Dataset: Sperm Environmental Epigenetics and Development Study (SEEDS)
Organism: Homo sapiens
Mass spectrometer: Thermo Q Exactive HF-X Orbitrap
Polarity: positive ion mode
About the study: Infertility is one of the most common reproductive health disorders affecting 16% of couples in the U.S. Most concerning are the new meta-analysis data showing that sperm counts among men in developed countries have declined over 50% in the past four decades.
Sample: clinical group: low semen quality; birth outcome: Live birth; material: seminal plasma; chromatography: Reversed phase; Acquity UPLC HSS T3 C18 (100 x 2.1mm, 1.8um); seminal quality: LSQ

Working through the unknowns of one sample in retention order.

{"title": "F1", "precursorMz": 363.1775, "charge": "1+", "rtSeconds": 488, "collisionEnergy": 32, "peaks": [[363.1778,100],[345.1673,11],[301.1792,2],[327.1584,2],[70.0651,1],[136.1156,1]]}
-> Losses from the precursor: H2O to 345.1673. Fragments with one fitting formula: 70.0651 C4H8N+.

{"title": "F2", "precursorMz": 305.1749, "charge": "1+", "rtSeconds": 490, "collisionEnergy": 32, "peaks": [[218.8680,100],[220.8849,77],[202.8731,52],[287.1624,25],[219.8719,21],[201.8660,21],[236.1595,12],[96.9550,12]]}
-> Ion formula C18H25O4+; adduct and structure open. A better scan would help confirm this.

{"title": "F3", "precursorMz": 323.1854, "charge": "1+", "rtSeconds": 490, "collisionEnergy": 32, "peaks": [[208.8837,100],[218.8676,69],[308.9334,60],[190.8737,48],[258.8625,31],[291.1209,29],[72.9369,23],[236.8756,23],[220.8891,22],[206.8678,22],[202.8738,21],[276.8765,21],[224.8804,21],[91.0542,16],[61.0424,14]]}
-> Ion formula probably C18H27O5+. A better scan would help confirm this. Some main peaks are unassigned, so the spectrum may be mixed.

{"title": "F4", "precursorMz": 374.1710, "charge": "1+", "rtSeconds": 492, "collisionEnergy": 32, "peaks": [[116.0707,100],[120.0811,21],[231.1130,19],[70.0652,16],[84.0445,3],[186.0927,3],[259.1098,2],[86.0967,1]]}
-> [M+H]+ of C19H23N3O5; a weak lead is O=C1CCC(C(=O)NC(Cc2ccccc2)C(=O)N2CCCC2C(=O)O)N1 or something close to it. Confidence 0.62.
Peak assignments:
  m/z 231.1130 C13H15N2O2+
  m/z 120.0811 C8H10N+
  m/z 116.0707 C5H10NO2+
  m/z 70.0652 C4H8N+
Candidates, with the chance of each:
  62% O=C1CCC(C(=O)NC(Cc2ccccc2)C(=O)N2CCCC2C(=O)O)N1 as [M+H]+
  8% Glu-Phe-Pro, NC(CCC(=O)O)C(=O)NC(Cc1ccccc1)C(=O)N1CCCC1C(=O)O as [M+H-H2O]+
  30% not listed

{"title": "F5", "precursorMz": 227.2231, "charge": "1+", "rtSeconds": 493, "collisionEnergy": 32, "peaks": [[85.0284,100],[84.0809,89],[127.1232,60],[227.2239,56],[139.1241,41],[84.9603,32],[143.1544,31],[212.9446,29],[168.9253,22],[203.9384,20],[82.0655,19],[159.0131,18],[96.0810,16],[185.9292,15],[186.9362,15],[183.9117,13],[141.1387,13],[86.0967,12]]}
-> Ion formula probably C12H27N4+. The spectrum may be mixed.

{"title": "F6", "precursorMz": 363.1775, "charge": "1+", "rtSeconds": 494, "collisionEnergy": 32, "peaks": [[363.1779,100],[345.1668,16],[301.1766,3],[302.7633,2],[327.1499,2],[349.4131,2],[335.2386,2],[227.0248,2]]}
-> Likely formula C18H28O6 ([M+Na]+, ion C18H28NaO6+). A better scan would help confirm this. Confidence 0.90.
Peak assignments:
  m/z 363.1779 C18H28NaO6+ (precursor)
  m/z 345.1668 C18H26NaO5+
  m/z 301.1766 C17H26NaO3+

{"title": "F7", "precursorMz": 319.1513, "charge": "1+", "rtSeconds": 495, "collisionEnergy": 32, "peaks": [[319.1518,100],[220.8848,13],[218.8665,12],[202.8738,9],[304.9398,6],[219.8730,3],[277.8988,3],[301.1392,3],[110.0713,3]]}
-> Ion formula probably C16H24NaO5+. A better scan would help confirm this.

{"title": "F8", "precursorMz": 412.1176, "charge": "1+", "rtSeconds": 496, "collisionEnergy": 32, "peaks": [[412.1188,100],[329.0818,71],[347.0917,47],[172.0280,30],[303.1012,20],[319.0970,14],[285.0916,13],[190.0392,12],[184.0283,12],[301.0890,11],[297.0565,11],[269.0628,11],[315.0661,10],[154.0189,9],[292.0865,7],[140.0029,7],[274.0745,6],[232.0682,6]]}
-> Likely metal adduct ion. Confidence 0.52.

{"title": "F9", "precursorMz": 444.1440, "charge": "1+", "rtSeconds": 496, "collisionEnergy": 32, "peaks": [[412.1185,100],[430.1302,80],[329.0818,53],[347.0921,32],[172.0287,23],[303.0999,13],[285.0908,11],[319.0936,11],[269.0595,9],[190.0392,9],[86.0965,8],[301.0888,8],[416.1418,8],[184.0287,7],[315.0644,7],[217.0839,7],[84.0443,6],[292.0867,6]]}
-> Losses from the precursor: CH4O to 412.1185. Fragments with one fitting formula: 86.0965 C5H12N+, 84.0443 C4H6NO+.

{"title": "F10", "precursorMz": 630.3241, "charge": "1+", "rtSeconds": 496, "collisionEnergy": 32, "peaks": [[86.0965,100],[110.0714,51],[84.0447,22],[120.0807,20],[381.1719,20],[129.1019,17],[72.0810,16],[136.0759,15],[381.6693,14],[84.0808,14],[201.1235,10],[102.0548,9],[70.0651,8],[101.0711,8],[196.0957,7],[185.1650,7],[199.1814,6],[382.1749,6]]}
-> Fragments with one fitting formula: 136.0759 C8H10NO+, 120.0807 C8H10N+, 110.0714 C5H8N3+, 102.0548 C4H8NO2+, 101.0711 C4H9N2O+, 86.0965 C5H12N+, 84.0808 C5H10N+, 84.0447 C4H6NO+, 72.0810 C4H10N+, 70.0651 C4H8N+. Commonly read as 136.0759 (tyrosine immonium), 120.0807 (phenylalanine immonium), 110.0714 (histidine immonium), though other structures fit. The spectrum may be mixed.

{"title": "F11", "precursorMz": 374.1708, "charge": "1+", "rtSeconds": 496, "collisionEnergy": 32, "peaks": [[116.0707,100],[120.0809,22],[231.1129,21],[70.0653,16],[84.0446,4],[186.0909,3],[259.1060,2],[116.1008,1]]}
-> [M+H]+ of C19H23N3O5; a weak lead is O=C1CCC(C(=O)NC(Cc2ccccc2)C(=O)N2CCCC2C(=O)O)N1 or something close to it. Confidence 0.62.
Peak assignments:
  m/z 231.1129 C13H15N2O2+
  m/z 120.0809 C8H10N+
  m/z 116.0707 C5H10NO2+
  m/z 84.0446 C4H6NO+
  m/z 70.0653 C4H8N+
Candidates, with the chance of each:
  62% O=C1CCC(C(=O)NC(Cc2ccccc2)C(=O)N2CCCC2C(=O)O)N1 as [M+H]+
  8% Glu-Phe-Pro, NC(CCC(=O)O)C(=O)NC(Cc1ccccc1)C(=O)N1CCCC1C(=O)O as [M+H-H2O]+
  30% not listed

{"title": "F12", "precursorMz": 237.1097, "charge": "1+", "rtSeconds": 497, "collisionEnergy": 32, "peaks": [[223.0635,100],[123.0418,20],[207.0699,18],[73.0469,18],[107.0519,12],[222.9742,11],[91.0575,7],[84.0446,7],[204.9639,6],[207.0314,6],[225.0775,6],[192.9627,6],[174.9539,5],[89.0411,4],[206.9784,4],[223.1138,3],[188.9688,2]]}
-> Likely siloxane background ion. Confidence 0.95. The spectrum may be mixed.

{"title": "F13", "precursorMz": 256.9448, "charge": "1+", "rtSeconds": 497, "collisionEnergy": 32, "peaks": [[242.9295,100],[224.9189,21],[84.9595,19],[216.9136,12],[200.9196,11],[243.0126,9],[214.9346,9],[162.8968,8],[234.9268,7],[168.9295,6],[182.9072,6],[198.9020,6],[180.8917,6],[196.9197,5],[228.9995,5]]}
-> Likely inorganic or metal-containing ion. Confidence 0.80.

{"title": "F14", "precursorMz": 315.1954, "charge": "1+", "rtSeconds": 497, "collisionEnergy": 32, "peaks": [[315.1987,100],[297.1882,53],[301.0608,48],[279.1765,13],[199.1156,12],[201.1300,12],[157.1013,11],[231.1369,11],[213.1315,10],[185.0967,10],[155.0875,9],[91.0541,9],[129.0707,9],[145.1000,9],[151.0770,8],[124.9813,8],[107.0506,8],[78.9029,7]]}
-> Fragments with one fitting formula: 157.1013 C12H13+, 91.0541 C7H7+. Commonly read as 91.0541 (benzyl or tropylium), though other structures fit.

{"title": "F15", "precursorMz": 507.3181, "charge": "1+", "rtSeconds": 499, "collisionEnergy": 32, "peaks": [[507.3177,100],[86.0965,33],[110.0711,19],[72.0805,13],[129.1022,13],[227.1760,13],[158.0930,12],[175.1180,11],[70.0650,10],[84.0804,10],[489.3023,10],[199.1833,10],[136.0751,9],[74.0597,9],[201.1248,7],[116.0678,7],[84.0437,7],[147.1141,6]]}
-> Likely formula C26H42N4O6 ([M+H]+, ion C26H43N4O6+). A better scan would help confirm this. Confidence 0.76.
Peak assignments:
  m/z 507.3177 C26H43N4O6+ (precursor)
  m/z 227.1760 C12H23N2O2+
  m/z 158.0930 C6H12N3O2+
  m/z 136.0751 C8H10NO+
  m/z 129.1022 C6H13N2O+
  m/z 110.0711 C5H8N3+
  m/z 86.0965 C5H12N+
  m/z 84.0804 C5H10N+
  m/z 84.0437 C4H6NO+
  m/z 74.0597 C3H8NO+
  m/z 72.0805 C4H10N+
  m/z 70.0650 C4H8N+

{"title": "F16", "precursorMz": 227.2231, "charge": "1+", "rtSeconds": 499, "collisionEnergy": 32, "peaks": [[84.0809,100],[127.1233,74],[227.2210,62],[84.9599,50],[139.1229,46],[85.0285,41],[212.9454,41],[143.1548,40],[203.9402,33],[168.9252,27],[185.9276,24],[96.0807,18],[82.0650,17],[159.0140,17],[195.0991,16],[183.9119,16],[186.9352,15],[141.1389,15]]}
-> Fragments with one fitting formula: 143.1548 C8H19N2+, 141.1389 C8H17N2+, 139.1229 C8H15N2+, 127.1233 C7H15N2+, 96.0807 C6H10N+, 84.0809 C5H10N+, 82.0650 C5H8N+. Commonly read as 84.0809 (lysine or pipecolate immonium), though other structures fit.

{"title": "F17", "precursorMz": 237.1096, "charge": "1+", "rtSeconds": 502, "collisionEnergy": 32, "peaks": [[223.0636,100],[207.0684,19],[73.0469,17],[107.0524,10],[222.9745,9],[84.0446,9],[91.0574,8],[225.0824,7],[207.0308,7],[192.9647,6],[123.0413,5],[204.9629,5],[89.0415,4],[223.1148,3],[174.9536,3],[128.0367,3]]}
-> Likely siloxane background ion. Confidence 0.95. The spectrum may be mixed.

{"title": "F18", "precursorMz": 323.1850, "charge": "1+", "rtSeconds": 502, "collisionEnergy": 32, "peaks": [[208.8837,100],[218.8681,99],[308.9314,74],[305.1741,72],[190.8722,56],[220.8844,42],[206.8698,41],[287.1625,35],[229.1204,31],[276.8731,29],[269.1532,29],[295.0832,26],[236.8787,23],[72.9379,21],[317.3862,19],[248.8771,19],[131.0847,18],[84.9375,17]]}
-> Ion formula probably C18H27O5+. Some main peaks are unassigned, so the spectrum may be mixed.

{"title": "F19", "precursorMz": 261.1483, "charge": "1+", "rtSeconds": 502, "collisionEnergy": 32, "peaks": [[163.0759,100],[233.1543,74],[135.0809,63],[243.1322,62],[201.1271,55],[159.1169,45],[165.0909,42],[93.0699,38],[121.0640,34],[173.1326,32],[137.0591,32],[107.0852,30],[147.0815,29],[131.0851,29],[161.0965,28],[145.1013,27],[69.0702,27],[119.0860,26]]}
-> Losses from the precursor: CO to 233.1543, C2H4O2 to 201.1271. Fragments with one fitting formula: 173.1326 C13H17+, 159.1169 C12H15+, 145.1013 C11H13+, 135.0809 C9H11O+, 131.0851 C10H11+, 119.0860 C9H11+, 107.0852 C8H11+, 93.0699 C7H9+, 69.0702 C5H9+. The spectrum may be mixed.

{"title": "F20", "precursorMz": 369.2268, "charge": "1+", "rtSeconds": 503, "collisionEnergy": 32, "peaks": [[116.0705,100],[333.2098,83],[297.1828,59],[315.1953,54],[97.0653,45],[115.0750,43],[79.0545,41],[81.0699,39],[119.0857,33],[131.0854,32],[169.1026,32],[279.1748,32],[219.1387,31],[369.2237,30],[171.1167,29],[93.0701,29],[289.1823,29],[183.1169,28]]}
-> Losses from the precursor: 3 H2O to 315.1953. Fragments with one fitting formula: 131.0854 C10H11+, 119.0857 C9H11+, 116.0705 C5H10NO2+, 97.0653 C6H9O+, 93.0701 C7H9+, 81.0699 C6H9+, 79.0545 C6H7+.

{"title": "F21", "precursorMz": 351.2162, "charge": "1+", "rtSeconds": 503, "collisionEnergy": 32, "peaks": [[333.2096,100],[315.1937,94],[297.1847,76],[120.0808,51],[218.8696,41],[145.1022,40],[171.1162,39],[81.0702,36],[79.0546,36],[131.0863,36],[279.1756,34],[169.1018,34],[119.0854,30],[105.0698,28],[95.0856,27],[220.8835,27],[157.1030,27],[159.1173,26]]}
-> Losses from the precursor: 3 H2O to 297.1847. Fragments with one fitting formula: 169.1018 C13H13+, 159.1173 C12H15+, 120.0808 C8H10N+, 119.0854 C9H11+, 105.0698 C8H9+, 95.0856 C7H11+, 81.0702 C6H9+, 79.0546 C6H7+. Commonly read as 120.0808 (phenylalanine immonium), though other structures fit.

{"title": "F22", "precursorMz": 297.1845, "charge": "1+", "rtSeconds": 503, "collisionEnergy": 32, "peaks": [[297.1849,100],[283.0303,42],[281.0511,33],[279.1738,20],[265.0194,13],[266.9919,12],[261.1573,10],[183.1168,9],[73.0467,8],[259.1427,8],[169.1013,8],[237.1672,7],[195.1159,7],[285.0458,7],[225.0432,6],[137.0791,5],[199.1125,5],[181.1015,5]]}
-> Ion formula probably C20H25O2+. The spectrum may be mixed.

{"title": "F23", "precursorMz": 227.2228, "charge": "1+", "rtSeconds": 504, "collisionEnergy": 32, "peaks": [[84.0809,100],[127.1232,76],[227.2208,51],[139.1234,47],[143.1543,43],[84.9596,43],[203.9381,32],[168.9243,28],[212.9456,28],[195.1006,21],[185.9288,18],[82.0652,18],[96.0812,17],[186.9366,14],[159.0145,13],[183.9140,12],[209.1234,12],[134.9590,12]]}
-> Fragments with one fitting formula: 143.1543 C8H19N2+, 139.1234 C8H15N2+, 127.1232 C7H15N2+, 96.0812 C6H10N+, 84.0809 C5H10N+, 82.0652 C5H8N+. Commonly read as 84.0809 (lysine or pipecolate immonium), though other structures fit. Ranked ion formulas (unconfirmed): C12H27N4+, score 0.11.

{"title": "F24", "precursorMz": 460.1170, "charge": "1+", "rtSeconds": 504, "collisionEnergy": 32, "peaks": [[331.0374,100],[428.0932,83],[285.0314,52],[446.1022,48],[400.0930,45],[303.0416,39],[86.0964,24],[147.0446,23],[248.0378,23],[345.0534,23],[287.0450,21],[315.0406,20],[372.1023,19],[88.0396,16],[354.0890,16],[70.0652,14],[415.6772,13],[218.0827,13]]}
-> Fragments with one fitting formula: 88.0396 C3H6NO2+, 86.0964 C5H12N+, 70.0652 C4H8N+. Commonly read as 86.0964 (leucine or isoleucine immonium), though other structures fit.

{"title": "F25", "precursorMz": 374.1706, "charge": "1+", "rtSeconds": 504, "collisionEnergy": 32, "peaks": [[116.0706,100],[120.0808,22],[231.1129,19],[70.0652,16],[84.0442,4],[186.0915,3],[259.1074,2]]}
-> [M+H]+ of C19H23N3O5; a weak lead is O=C1CCC(C(=O)NC(Cc2ccccc2)C(=O)N2CCCC2C(=O)O)N1 or something close to it. Confidence 0.62.
Peak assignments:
  m/z 231.1129 C13H15N2O2+
  m/z 120.0808 C8H10N+
  m/z 116.0706 C5H10NO2+
  m/z 70.0652 C4H8N+
Candidates, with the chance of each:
  62% O=C1CCC(C(=O)NC(Cc2ccccc2)C(=O)N2CCCC2C(=O)O)N1 as [M+H]+
  8% Glu-Phe-Pro, NC(CCC(=O)O)C(=O)NC(Cc1ccccc1)C(=O)N1CCCC1C(=O)O as [M+H-H2O]+
  30% not listed
